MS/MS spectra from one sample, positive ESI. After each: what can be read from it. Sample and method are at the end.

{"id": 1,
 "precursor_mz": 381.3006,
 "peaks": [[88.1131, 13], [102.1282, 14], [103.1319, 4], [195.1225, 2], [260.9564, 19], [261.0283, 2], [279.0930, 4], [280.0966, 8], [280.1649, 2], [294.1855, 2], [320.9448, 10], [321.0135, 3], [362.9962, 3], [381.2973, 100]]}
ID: Low-mass fragments fit 102.1282 C6H16N+, 88.1131 C5H14N+. RT = 1037 s

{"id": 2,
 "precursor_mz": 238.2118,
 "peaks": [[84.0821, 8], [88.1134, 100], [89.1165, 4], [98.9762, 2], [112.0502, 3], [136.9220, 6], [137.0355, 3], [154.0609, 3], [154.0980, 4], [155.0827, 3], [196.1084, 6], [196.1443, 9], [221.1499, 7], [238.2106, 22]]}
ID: Low-mass fragments fit 88.1134 C5H14N+. RT = 1077 s

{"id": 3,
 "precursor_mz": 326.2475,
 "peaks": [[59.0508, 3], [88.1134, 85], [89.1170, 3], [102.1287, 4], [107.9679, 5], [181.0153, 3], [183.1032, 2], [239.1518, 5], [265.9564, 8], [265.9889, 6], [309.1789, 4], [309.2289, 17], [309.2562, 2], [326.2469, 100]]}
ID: Low-mass fragments fit 102.1287 C6H16N+, 88.1134 C5H14N+. Ranked ion formulas (unconfirmed): C22H32NO+ (score 0.37, explains 32%). RT = 964 s

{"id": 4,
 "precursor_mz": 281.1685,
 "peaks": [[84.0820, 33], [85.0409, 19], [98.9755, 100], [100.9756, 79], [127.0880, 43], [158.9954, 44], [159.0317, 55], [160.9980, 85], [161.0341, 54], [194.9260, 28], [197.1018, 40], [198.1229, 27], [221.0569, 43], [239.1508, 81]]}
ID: Low-mass fragments fit 127.0880 C6H11N2O+, 85.0409 C3H5N2O+, 84.0820 C5H10N+. RT = 1182 s

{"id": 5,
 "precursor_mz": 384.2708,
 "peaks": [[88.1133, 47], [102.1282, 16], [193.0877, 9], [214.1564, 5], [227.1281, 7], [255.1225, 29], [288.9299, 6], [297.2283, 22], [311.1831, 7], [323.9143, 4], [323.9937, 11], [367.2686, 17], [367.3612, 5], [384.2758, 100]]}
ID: Low-mass fragments fit 102.1282 C6H16N+, 88.1133 C5H14N+. Ranked ion formulas (unconfirmed): C21H38NO5+ (score 0.22, explains 67%). RT = 1053 s

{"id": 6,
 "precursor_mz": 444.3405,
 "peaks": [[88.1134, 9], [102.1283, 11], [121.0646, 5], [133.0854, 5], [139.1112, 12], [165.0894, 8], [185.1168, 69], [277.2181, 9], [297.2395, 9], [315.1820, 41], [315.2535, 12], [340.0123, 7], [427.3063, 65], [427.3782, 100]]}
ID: Low-mass fragments fit 102.1283 C6H16N+, 88.1134 C5H14N+. RT = 955 s

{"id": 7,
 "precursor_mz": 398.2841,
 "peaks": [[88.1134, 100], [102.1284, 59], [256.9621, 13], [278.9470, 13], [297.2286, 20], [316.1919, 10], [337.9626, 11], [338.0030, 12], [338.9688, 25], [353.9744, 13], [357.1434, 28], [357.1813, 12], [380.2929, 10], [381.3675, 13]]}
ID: Low-mass fragments fit 102.1284 C6H16N+, 88.1134 C5H14N+. RT = 996 s

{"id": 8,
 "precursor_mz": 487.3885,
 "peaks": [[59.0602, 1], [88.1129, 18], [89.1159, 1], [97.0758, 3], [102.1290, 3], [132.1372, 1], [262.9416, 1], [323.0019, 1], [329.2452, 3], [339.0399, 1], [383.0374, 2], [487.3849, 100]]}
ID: Low-mass fragments fit 102.1290 C6H16N+, 88.1129 C5H14N+. Ranked ion formulas (unconfirmed): C30H51N2O3+ (score 0.43, explains 66%). RT = 982 s

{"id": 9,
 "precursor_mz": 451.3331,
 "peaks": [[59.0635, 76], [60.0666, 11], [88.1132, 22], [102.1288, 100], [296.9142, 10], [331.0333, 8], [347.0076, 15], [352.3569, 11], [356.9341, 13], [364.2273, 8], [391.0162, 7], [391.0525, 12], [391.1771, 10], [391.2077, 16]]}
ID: Low-mass fragments fit 102.1288 C6H16N+, 88.1132 C5H14N+. RT = 1064 s

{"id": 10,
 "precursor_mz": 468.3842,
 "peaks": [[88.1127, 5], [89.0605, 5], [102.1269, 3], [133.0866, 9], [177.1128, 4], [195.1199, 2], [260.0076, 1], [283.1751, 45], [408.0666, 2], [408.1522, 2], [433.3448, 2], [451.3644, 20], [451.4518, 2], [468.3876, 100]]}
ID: Low-mass fragments fit 102.1269 C6H16N+, 89.0605 C4H9O2+, 88.1127 C5H14N+. RT = 1043 s

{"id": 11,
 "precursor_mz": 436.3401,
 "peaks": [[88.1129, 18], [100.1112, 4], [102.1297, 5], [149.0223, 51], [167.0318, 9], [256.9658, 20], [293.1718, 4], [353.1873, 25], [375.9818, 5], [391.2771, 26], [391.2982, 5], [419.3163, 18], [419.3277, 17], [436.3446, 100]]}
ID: Neutral losses: NH3 to 419.3163. Low-mass fragments fit 100.1112 C6H14N+, 88.1129 C5H14N+. RT = 1143 s

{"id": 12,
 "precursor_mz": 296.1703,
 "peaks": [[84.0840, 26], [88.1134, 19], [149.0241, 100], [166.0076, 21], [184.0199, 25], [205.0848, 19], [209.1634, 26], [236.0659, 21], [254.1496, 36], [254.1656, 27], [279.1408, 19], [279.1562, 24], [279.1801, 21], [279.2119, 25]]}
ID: Low-mass fragments fit 88.1134 C5H14N+. RT = 1084 s

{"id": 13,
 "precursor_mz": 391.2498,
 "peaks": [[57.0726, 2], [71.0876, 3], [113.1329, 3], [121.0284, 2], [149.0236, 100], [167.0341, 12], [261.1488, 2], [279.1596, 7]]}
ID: Ranked ion formulas (unconfirmed): C23H35O5+ (score 0.24, explains 87%). RT = 1007 s

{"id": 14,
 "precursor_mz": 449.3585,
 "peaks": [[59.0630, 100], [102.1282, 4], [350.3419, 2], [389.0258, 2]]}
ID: Ion formula probably C26H50NaO4+. Another ion of the same compound would help confirm this. RT = 1011 s

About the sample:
Source: Mus musculus
Study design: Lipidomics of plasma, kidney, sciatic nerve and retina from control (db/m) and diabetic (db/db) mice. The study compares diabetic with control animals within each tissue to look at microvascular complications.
Enos background: +/+
Health: diabetic
Material: retina
Genotype: db/db
Dataset: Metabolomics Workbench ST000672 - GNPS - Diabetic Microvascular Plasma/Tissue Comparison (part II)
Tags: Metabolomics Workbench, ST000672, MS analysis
